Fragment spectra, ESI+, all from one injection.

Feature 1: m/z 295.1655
86.0973 0.02
91.0545 0.12 "C7H7+"
107.0488 0.03
118.0646 0.02
119.0495 0.19 "C8H7O+"
136.0755 1.00 "C8H10NO+"
137.0802 0.06
206.1176 0.05 "C12H16NO2+"
278.1743 0.04
Assignment: [M+H]+ of C15H22N2O4; probably H-Tyr-Ile-OH, CCC(C)C(NC(=O)C(N)Cc1ccc(O)cc1)C(=O)O or a near isomer. Class: Carboxylic acids and derivatives. Estimated probability 0.83. Retention time: 2.6 min.
Candidates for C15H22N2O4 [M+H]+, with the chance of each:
- H-Tyr-Ile-OH, CCC(C)C(NC(=O)C(N)Cc1ccc(O)cc1)C(=O)O (0.36)
- H-Tyr-Leu-OH, CC(C)CC(NC(=O)C(N)Cc1ccc(O)cc1)C(=O)O (0.19)
- H-Leu-Tyr-OH, CC(C)CC(N)C(=O)NC(Cc1ccc(O)cc1)C(=O)O (0.04)
- none of these (0.41)

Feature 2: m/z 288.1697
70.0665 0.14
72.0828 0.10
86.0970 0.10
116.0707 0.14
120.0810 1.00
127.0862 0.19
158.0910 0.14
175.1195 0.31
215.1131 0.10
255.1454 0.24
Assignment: Small ions: 120.0810 C8H10N+, 116.0707 C5H10NO2+, 86.0970 C5H12N+. Possible markers: 120.0810 (phenylalanine immonium). Retention time: 2.6 min.

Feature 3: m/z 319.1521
132.0445 0.06 "C8H6NO+"
151.0611 0.05 "C6H7N4O+"
231.0764 0.26 "C12H11N2O3+"
233.1403 0.10 "C12H17N4O+"
259.1185 0.37 "C13H15N4O2+"
277.1292 1.00 "C13H17N4O3+"
278.1319 0.15
284.1145 0.23 "C14H14N5O2+"
302.1253 0.24 "C14H16N5O3+"
319.1526 0.09 "C14H19N6O3+ precursor"
Assignment: Best ion formula, uncertain: C14H19N6O3+. A better scan would help confirm this. Estimated probability 0.74. Retention time: 2.7 min.

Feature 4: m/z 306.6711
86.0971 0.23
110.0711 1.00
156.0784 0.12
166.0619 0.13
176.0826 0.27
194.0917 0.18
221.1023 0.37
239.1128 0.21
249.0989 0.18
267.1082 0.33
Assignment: Small ions: 86.0971 C5H12N+. Possible markers: 86.0971 (leucine or isoleucine immonium). Retention time: 2.7 min.

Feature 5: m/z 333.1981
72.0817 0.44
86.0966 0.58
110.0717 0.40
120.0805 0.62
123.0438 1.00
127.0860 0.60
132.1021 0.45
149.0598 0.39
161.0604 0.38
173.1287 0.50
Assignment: Small ions: 120.0805 C8H10N+, 86.0966 C5H12N+, 72.0817 C4H10N+. Possible markers: 120.0805 (phenylalanine immonium), 86.0966 (leucine or isoleucine immonium). Retention time: 2.9 min.

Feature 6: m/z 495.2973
112.1121 0.11 "C7H14N+"
155.1177 0.15 "C8H15N2O+"
225.0909 0.11 "C15H13O2+"
350.1751 0.07 "C22H24NO3+"
421.2127 0.14 "C25H29N2O4+"
452.2543 0.12 "C26H34N3O4+"
466.2718 0.32 "C27H36N3O4+"
467.2751 0.09
478.2704 0.15 "C28H36N3O4+"
495.2971 1.00 "C28H39N4O4+ precursor"
Assignment: Ion C28H39N4O4+, likely [M+H]+ of C28H38N4O4; structure open. Class: Macrolactams. Estimated probability 0.76. Retention time: 3.1 min.
Candidates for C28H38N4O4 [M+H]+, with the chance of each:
- O=C1CC2NCCCNCCCCN(CCCN1)C(=O)CCc1ccc(O)c(c1)Oc1ccc2cc1 (in silico) (0.17)
- none of these (0.83)

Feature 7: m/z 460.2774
86.0973 0.40 "C5H12N+"
120.0802 0.65 "C8H10N+"
129.1015 0.22 "C6H13N2O+"
130.0860 0.50 "C6H12NO2+"
136.0758 1.00 "C8H10NO+"
166.0859 0.22 "C9H12NO2+"
173.0917 0.29 "C7H13N2O3+"
202.0867 0.31 "C12H12NO2+"
246.1239 0.56 "C13H16N3O2+"
247.1087 0.51 "C13H15N2O3+"
Assignment: Ion C20H38N5O7+, likely [M+H]+ of C20H37N5O7; structure open. A better scan would help confirm this. Estimated probability 0.85. Retention time: 3.1 min.

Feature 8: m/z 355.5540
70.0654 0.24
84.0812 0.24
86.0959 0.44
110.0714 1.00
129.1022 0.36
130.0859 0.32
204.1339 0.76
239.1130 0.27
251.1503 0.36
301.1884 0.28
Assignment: Small ions: 86.0959 C5H12N+, 84.0812 C5H10N+, 70.0654 C4H8N+. Possible markers: 86.0959 (leucine or isoleucine immonium), 84.0812 (lysine or pipecolate immonium), 70.0654 (proline immonium). Retention time: 3.2 min.

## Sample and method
Organism or sample type: Mus musculus
MS platform: maXis
Preparation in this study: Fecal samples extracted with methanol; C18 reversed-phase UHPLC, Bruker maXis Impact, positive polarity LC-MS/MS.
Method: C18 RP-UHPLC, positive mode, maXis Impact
Material: feces
Extract: methanol
Study: SEED Mouse Fecal
Repository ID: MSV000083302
